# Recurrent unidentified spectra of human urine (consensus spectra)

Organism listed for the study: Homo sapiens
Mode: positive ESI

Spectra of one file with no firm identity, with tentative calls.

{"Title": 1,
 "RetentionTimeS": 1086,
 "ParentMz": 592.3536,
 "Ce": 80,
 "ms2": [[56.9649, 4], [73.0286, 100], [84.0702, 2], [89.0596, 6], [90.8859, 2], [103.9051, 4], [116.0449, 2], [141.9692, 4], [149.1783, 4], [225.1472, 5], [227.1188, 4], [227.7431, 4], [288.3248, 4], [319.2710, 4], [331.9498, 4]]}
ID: Likely formula C25H50O14 ([M+NH4]+, ion C25H54NO14+). This scan alone may not settle the call. Estimated probability 0.91.
Fragment ions: 73.0286: C3H5O2+; 89.0596: C4H9O2+
Structure candidates for C25H50O14 [M+NH4]+, most likely first: O=COCCOCCOCCOCCOCCOCCOCCOCCOCCOCCOCCOCCO (in silico): 17%; COC(=O)COCCOCCOCCOCCOCCOCCOCCOCCOCCOCCOCCO: 4%; O=C(O)CCOCCOCCOCCOCCOCCOCCOCCOCCOCCOCCOCCO: 4%; not listed: 75%

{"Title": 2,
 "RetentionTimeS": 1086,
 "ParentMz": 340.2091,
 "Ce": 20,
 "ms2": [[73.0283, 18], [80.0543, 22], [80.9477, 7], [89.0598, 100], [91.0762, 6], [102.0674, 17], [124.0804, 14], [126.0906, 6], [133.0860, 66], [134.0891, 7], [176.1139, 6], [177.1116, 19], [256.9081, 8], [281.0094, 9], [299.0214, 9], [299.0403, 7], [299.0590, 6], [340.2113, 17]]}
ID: A weak lead: CAR 9:0;O, C16H31NO5, [M+Na]+. This ion alone may not settle the call. Estimated probability 0.73.
Fragment ions: 73.0283: C3H5O2+; 89.0598: C4H9O2+; 91.0762: C4H11O2+; 126.0906: C7H12NO+; 133.0860: C6H13O3+; 177.1116: C8H17O4+; 340.2113: precursor

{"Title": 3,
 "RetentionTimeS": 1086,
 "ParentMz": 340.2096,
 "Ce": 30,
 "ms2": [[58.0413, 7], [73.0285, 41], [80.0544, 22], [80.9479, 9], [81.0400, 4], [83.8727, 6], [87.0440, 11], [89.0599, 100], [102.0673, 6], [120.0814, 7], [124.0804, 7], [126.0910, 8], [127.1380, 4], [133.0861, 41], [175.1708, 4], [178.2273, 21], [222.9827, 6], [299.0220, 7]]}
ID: A weak lead: CAR 9:0;O, C16H31NO5, [M+Na]+. This ion alone may not settle the call. Estimated probability 0.74.
Fragment ions: 73.0285: C3H5O2+; 87.0440: C4H7O2+; 89.0599: C4H9O2+; 120.0814: C8H10N+; 126.0910: C7H12NO+; 133.0861: C6H13O3+

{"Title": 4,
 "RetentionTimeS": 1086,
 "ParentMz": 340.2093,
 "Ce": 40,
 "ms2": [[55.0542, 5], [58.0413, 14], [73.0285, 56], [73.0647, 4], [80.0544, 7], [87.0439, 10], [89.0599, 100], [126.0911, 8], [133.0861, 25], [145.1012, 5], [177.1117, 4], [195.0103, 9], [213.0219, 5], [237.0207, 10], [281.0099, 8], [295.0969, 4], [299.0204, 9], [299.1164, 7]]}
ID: A weak lead: CAR 9:0;O, C16H31NO5, [M+Na]+. This ion alone may not settle the call. Estimated probability 0.74.
Fragment ions: 55.0542: C4H7+; 73.0285: C3H5O2+; 73.0647: C4H9O+; 87.0439: C4H7O2+; 89.0599: C4H9O2+; 126.0911: C7H12NO+; 133.0861: C6H13O3+; 145.1012: C11H13+; 177.1117: C8H17O4+

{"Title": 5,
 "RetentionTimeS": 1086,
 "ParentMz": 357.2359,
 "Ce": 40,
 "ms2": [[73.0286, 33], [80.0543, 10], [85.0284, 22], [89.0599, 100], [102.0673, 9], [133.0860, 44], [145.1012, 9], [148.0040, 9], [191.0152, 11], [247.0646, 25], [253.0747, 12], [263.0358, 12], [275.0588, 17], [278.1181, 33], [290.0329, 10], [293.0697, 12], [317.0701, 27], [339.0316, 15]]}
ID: By mass alone: 145.1012 C11H13+, 133.0860 C6H13O3+, 89.0599 C4H9O2+, 85.0284 C4H5O2+, 73.0286 C3H5O2+. Often a marker: 133.0860 (polyethylene glycol unit), 89.0599 (polyethylene glycol unit); isomers are possible.

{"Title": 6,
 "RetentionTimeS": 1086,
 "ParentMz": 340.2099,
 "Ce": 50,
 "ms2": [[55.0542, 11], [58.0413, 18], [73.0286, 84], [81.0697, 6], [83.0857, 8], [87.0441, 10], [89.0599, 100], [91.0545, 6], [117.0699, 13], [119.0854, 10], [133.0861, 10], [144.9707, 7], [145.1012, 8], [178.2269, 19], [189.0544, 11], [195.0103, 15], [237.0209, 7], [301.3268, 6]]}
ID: A weak lead: CAR 9:0;O, C16H31NO5, [M+Na]+. This ion alone may not settle the call. Estimated probability 0.74.
Fragment ions: 55.0542: C4H7+; 73.0286: C3H5O2+; 81.0697: C6H9+; 83.0857: C6H11+; 87.0441: C4H7O2+; 89.0599: C4H9O2+; 91.0545: C7H7+; 117.0699: C9H9+; 119.0854: C9H11+; 133.0861: C6H13O3+; 145.1012: C11H13+

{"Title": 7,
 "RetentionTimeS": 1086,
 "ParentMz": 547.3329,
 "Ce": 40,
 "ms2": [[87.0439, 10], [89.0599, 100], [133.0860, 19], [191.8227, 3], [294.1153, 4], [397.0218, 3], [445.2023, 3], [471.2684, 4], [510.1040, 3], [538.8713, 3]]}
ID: Likely dodecaethylene glycol, OCCOCCOCCOCCOCCOCCOCCOCCOCCOCCOCCOCCO (C24H50O13, [M+H]+). Likely class: Organooxygen compounds. Estimated probability 0.81.
Fragment ions: 87.0439: C4H7O2+; 89.0599: C4H9O2+ from *CCOCCO; 133.0860: C6H13O3+ from *CCOCCOCCO
Structure candidates for C24H50O13 [M+H]+, most likely first: dodecaethylene glycol, OCCOCCOCCOCCOCCOCCOCCOCCOCCOCCOCCOCCO: 81%; not listed: 19%

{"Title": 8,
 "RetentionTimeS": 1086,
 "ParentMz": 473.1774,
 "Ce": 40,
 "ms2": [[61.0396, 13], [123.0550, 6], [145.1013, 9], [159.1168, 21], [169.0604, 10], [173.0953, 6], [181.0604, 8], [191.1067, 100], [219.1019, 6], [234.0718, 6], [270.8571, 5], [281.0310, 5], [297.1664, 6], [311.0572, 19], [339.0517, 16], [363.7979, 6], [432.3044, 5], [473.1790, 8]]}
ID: By mass alone: 159.1168 C12H15+, 145.1013 C11H13+.

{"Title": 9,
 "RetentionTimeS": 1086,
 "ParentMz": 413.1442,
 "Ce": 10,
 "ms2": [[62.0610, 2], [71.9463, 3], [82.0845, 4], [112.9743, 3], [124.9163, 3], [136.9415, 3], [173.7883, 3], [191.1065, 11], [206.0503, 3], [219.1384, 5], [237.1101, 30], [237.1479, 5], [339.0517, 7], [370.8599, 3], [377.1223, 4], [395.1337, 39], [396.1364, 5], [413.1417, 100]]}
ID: Mass differences fit H2O to 395.1337, 2 H2O to 377.1223.

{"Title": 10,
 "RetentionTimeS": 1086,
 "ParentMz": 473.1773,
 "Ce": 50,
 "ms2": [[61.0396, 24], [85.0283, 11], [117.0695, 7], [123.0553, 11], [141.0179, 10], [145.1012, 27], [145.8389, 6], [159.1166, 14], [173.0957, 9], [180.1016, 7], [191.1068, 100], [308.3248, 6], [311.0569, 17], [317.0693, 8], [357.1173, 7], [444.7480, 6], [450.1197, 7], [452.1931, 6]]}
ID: By mass alone: 145.1012 C11H13+, 123.0553 C6H7N2O+, 85.0283 C4H5O2+.

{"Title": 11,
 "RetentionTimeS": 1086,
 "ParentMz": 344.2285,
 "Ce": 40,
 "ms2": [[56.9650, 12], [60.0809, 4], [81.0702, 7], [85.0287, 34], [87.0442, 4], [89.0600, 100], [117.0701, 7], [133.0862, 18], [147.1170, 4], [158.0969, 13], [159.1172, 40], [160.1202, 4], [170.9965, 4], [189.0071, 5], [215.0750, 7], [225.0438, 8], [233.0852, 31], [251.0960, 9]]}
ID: [M+NH4]+ of C14H30O8; best candidate, uncertain: heptaethylene glycol, OCCOCCOCCOCCOCCOCCOCCO. Estimated probability 0.62.
Fragment ions: 81.0702: C6H9+; 85.0287: C4H5O2+; 87.0442: C4H7O2+; 89.0600: C4H9O2+; 117.0701: C9H9+; 133.0862: C6H13O3+; 147.1170: C11H15+; 158.0969: C11H12N+; 159.1172: C12H15+
Structure candidates for C14H30O8 [M+NH4]+, most likely first: heptaethylene glycol, OCCOCCOCCOCCOCCOCCOCCO: 62%; not listed: 38%

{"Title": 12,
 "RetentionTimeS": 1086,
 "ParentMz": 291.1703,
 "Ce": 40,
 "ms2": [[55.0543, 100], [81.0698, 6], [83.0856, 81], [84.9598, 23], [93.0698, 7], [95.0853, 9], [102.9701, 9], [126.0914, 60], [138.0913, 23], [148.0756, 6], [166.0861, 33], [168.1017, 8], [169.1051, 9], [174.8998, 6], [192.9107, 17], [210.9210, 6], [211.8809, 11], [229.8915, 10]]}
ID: By mass alone: 148.0756 C9H10NO+, 138.0913 C8H12NO+, 126.0914 C7H12NO+, 95.0853 C7H11+, 93.0698 C7H9+, 83.0856 C6H11+, 81.0698 C6H9+, 55.0543 C4H7+. Ranked ion formulas (unconfirmed): C16H23N2O3+, score 0.41.

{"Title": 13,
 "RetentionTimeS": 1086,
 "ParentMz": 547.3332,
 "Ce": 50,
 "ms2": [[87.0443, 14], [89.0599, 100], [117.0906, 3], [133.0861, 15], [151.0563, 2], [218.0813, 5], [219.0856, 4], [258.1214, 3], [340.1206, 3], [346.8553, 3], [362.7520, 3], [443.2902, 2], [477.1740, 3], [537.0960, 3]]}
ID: Likely dodecaethylene glycol, OCCOCCOCCOCCOCCOCCOCCOCCOCCOCCOCCOCCO (C24H50O13, [M+H]+). Estimated probability 0.81.
Fragment ions: 87.0443: C4H7O2+; 89.0599: C4H9O2+ from *CCOCCO; 133.0861: C6H13O3+ from *CCOCCOCCO
Structure candidates for C24H50O13 [M+H]+, most likely first: dodecaethylene glycol, OCCOCCOCCOCCOCCOCCOCCOCCOCCOCCOCCOCCO: 81%; not listed: 19%

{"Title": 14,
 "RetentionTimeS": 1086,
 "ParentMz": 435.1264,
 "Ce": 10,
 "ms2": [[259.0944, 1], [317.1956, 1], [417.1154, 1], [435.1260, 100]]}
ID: Tentative composition C19H24NaO10+. Estimated probability 0.82.
Fragment ions: 259.0944: C13H16NaO4+; 417.1154: C19H22NaO9+; 435.1260: precursor

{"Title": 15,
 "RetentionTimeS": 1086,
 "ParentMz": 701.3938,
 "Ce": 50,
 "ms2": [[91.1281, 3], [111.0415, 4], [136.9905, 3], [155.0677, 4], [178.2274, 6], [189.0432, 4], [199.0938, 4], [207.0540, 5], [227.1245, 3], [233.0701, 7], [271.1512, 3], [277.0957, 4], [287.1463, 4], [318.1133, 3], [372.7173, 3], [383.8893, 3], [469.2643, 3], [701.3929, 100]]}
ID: Tentative composition C30H62NaO16+. This ion alone may not settle the call.

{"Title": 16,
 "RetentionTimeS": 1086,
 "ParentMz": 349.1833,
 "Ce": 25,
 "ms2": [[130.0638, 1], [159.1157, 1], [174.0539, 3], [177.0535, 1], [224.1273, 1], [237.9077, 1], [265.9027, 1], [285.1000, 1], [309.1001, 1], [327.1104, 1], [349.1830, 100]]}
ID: The ion is C14H30NaO8+. This ion alone may not settle the call.

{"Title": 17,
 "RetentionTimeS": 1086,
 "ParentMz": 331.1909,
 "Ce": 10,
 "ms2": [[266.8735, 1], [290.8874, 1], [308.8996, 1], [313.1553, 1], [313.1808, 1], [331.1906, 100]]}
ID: The ion is C20H27O4+. This scan alone may not settle the call.

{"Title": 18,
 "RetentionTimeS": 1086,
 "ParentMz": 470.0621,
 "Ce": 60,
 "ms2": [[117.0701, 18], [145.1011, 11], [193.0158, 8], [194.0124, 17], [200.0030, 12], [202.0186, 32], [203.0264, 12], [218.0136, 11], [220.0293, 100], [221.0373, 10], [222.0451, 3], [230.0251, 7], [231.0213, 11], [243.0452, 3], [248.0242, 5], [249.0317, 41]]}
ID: By mass alone: 145.1011 C11H13+, 117.0701 C9H9+.

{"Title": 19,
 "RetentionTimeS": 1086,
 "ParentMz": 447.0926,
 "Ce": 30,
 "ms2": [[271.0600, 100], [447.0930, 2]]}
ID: Tentative composition C21H19O11+. This scan alone may not settle the call. Estimated probability 0.87.
Fragment ions: 271.0600: C15H11O5+; 447.0930: precursor

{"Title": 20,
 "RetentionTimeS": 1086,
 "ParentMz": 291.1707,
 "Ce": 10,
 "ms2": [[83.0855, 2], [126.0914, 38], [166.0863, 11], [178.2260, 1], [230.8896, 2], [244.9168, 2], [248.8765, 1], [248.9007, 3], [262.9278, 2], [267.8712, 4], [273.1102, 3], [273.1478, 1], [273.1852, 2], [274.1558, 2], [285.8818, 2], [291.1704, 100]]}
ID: Ranked ion formulas (unconfirmed): C16H23N2O3+, score 0.55. If right, neutral C16H22N2O3, [M+H]+. Assuming C16H23N2O3+: fragments: 166.0863 C9H12NO2+, 126.0914 C7H12NO+, 83.0855 C6H11+.

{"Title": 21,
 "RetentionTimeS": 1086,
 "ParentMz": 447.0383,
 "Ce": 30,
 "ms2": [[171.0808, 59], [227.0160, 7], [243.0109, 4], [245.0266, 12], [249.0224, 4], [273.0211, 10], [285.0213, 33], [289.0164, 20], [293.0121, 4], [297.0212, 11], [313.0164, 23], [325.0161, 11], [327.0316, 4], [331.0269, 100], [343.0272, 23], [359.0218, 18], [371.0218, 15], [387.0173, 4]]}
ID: Ranked ion formulas (unconfirmed): C20H15O10S+, score 0.65. Assuming C20H15O10S+: assigned ions: 387.0173 C18H11O8S+, 371.0218 C18H11O7S+, 359.0218 C17H11O7S+, 343.0272 C17H11O6S+, 331.0269 C16H11O6S+, 325.0161 C17H9O5S+, 313.0164 C16H9O5S+, 297.0212 C16H9O4S+, 289.0164 C14H9O5S+, 285.0213 C15H9O4S+, 273.0211 C14H9O4S+, 245.0266 C13H9O3S+, 227.0160 C13H7O2S+, 171.0808 C12H11O+.

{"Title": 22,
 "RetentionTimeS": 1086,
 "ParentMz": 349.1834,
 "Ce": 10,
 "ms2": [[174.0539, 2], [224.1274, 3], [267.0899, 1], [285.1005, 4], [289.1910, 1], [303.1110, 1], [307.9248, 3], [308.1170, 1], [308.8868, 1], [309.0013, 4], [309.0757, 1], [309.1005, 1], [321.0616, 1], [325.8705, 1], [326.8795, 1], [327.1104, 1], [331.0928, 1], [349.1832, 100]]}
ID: Tentative composition C14H30NaO8+. This ion alone may not settle the call.

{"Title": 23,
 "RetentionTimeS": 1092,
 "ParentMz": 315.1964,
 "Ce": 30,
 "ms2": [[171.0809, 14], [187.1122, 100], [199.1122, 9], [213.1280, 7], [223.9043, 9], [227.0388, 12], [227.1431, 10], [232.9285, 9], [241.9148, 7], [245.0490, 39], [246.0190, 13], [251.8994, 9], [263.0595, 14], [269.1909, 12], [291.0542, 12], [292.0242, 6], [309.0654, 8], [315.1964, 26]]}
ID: [M+H]+ of C20H26O3; a weak lead is CC(C)c1ccc2c(c1)C(=O)CC1C(C)(C(=O)O)CCCC21C or something close to it. Estimated probability 0.57.
Fragment ions: 171.0809: C12H11O+; 187.1122: C13H15O+; 199.1122: C14H15O+; 213.1280: C15H17O+; 227.1431: C16H19O+; 269.1909: C19H25O+; 315.1964: precursor
Structure candidates for C20H26O3 [M+H]+, most likely first: CC(C)c1ccc2c(c1)C(=O)CC1C(C)(C(=O)O)CCCC21C: 43%; CC(C)c1ccc2c(c1)C(=O)CC1C(C)(OC=O)CCCC21C: 6%; CCc1c(C)ccc2c1C(=O)CC1C(C)(C(=O)O)CCCC21C: 5%; not listed: 46%

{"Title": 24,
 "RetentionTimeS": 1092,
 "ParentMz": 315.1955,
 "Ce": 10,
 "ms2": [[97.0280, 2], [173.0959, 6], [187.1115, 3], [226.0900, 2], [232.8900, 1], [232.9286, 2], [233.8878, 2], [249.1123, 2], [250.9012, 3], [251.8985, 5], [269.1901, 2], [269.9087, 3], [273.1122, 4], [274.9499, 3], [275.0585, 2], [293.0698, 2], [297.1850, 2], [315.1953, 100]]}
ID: Tentative composition C20H27O3+.

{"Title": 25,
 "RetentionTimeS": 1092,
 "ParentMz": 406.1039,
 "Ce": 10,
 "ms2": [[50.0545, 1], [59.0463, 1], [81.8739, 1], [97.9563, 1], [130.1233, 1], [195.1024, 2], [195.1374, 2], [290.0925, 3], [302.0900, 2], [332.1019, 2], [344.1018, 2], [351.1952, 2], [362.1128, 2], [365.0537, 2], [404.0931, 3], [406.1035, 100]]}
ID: Tentative composition C21H16N3O6+. This scan alone may not settle the call.
